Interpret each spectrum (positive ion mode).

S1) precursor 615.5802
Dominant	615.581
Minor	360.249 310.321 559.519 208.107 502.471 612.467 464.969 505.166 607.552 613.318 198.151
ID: Best ion formula, uncertain: C38H76N2NaO2+. This ion alone may not settle the call. It comes off at 692 s.

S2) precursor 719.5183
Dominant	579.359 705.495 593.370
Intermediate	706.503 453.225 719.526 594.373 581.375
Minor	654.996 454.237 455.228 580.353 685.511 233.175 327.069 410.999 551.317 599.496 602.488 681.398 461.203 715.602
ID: Best ion formula, uncertain: C39H76O9P+. This scan alone may not settle the call. Much of the strong signal is not assigned to this ion. It comes off at 708 s.

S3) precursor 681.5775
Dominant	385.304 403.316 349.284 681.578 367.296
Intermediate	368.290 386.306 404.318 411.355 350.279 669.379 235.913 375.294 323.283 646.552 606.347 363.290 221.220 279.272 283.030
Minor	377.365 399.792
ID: Best ion formula, uncertain: C40H77N2O6+. This scan alone may not settle the call. It comes off at 730 s.

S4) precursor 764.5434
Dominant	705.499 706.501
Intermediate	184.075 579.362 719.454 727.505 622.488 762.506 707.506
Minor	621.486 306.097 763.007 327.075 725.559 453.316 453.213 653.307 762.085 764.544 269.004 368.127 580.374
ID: Best ion formula, uncertain: C40H79NO10P+. It comes off at 674 s.

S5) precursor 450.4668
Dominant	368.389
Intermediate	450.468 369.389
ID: C30H60NO+; most likely C30H59NO as [M+H]+. No structure assigned. It comes off at 693 s.
Chance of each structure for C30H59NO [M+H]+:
0.10 CCCCCCCCCCCCCCCCCCCCCCCC(=O)NC1CCCCC1 (in silico)
0.90 other
Peaks:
368.389 C24H50NO+ (loss of C6H10)
450.468 C30H60NO+ (precursor)

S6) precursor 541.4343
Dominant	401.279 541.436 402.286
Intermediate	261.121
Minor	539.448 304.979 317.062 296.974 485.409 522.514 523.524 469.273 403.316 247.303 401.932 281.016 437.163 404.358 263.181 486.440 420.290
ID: Best ion formula, uncertain: C30H63NaO4P+. This scan alone may not settle the call. It comes off at 672 s.
Peaks:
401.279 C20H43NaO4P+ (loss of C10H20)
541.436 C30H63NaO4P+ (precursor)

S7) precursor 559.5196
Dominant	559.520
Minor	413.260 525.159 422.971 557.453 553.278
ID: Best ion formula, uncertain: C34H68N2NaO2+. This ion alone may not settle the call. It comes off at 683 s.

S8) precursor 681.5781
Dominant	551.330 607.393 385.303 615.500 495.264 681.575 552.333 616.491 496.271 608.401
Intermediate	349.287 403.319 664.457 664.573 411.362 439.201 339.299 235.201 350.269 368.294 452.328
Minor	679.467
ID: Best ion formula, uncertain: C40H77N2O6+. This scan alone may not settle the call. Much of the strong signal is not assigned to this ion. It comes off at 694 s.

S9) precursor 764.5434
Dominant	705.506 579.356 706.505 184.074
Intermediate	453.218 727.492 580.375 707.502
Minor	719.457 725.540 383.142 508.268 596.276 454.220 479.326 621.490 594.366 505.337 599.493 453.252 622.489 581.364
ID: Best ion formula, uncertain: C40H79NO10P+. It comes off at 678 s.

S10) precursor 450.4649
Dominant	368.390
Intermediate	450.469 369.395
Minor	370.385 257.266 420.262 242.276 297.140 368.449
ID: C30H60NO+; most likely C30H59NO as [M+H]+. No structure assigned. Likely class: Fatty Acyls. It comes off at 692 s.
Peaks:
368.390 C24H50NO+ (loss of C6H10)
450.469 C30H60NO+ (precursor)

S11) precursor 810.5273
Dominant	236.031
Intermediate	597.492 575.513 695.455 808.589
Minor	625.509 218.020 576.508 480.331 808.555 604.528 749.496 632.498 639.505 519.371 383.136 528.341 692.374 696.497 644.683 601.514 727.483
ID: C42H78NNaO10P+; most likely C42H78NO10P as [M+Na]+. No structure assigned. Likely class: Glycerophospholipids. This scan alone may not settle the call. It comes off at 672 s.
Chance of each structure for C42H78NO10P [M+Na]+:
0.38 CCCCCC=CCC=CCCCCCCCC(=O)OC(COC(=O)CCCCCCCCCCCCCCC)COP(=O)(O)OCCNC(C)C(=O)O
0.62 other
Peaks:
528.341 C26H52NNaO6P+
575.513 C39H68NaO+
601.514 C37H70NaO4+
696.497 C39H71NO7P+ (loss of C3H7NaO3)

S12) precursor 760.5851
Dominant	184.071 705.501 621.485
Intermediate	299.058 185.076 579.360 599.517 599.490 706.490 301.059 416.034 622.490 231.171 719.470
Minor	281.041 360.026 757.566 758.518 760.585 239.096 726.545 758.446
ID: Ion formula C42H83NO8P+; adduct and structure open. It comes off at 676 s.

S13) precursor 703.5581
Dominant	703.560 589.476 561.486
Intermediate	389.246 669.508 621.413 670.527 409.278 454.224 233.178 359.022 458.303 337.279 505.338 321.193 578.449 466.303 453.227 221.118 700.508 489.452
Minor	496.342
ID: Best ion formula, uncertain: C40H76N2NaO6+. This ion alone may not settle the call. It comes off at 723 s.

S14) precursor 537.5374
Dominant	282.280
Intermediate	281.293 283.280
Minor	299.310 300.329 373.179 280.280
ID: Tentatively N-[2-(hexadecanoylamino)ethyl]hexadecanamide, CCCCCCCCCCCCCCCC(=O)NCCNC(=O)CCCCCCCCCCCCCCC or a related isomer (C34H68N2O2, [M+H]+). Likely class: Fatty Acyls. This scan alone may not settle the call. It comes off at 684 s.
Chance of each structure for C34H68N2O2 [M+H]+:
0.51 N-[2-(hexadecanoylamino)ethyl]hexadecanamide, CCCCCCCCCCCCCCCC(=O)NCCNC(=O)CCCCCCCCCCCCCCC
0.49 other
Peaks:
282.280 C18H36NO+

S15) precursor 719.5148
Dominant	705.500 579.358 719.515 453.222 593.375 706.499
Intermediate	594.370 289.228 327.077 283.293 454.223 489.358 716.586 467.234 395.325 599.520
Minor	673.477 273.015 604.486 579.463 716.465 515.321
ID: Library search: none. Tentative formulas, best first: C48H67N2O3+ 0.16. It comes off at 709 s.

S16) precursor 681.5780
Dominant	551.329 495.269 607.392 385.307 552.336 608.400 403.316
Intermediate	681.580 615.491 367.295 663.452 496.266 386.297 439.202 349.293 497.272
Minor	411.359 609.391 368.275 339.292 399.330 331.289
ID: Best ion formula, uncertain: C40H77N2O6+. This scan alone may not settle the call. Much of the strong signal is not assigned to this ion. It comes off at 692 s.

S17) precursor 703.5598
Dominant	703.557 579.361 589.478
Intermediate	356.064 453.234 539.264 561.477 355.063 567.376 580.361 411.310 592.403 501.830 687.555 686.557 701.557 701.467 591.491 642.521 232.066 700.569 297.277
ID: Best ion formula, uncertain: C40H76N2NaO6+. This ion alone may not settle the call. It comes off at 709 s.

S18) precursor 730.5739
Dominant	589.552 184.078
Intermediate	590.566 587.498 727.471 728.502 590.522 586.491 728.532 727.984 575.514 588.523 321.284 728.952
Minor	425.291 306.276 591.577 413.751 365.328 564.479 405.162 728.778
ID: Ion formula C41H81NO7P+; adduct and structure open. It comes off at 726 s.

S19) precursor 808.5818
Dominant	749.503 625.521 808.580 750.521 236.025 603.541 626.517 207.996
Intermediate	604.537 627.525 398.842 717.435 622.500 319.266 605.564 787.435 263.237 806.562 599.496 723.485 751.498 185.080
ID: Ion formula C44H84NNaO8P+; adduct and structure open. It comes off at 730 s.

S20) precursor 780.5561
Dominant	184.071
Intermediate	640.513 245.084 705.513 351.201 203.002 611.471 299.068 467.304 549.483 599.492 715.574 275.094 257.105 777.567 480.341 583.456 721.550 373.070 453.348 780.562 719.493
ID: Ion formula C44H79NO8P+; adduct and structure open. This scan alone may not settle the call. It comes off at 674 s.

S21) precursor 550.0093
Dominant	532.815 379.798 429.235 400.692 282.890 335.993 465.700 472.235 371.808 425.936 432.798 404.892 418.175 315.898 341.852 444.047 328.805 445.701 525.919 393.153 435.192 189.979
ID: Likely inorganic or metal-containing ion. It comes off at 746 s.

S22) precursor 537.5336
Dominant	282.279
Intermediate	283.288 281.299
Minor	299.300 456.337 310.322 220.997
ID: Tentatively N-[2-(hexadecanoylamino)ethyl]hexadecanamide, CCCCCCCCCCCCCCCC(=O)NCCNC(=O)CCCCCCCCCCCCCCC or a related isomer (C34H68N2O2, [M+H]+). Likely class: Fatty Acyls. This scan alone may not settle the call. It comes off at 685 s.
Chance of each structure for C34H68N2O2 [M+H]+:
0.53 N-[2-(hexadecanoylamino)ethyl]hexadecanamide, CCCCCCCCCCCCCCCC(=O)NCCNC(=O)CCCCCCCCCCCCCCC
0.47 other
Peaks:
282.279 C18H36NO+

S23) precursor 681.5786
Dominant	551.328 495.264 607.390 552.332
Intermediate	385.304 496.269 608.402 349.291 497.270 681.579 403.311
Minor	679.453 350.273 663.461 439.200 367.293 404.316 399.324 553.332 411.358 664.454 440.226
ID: Best ion formula, uncertain: C40H77N2O6+. This scan alone may not settle the call. Much of the strong signal is not assigned to this ion. It comes off at 691 s.

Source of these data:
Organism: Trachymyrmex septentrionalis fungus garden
Mass spectrometer: maXis
Extract: dichloromethane/methanol
Method: C18 reversed phase, ESI, maXis Q-TOF
Material: fungus garden
Dataset: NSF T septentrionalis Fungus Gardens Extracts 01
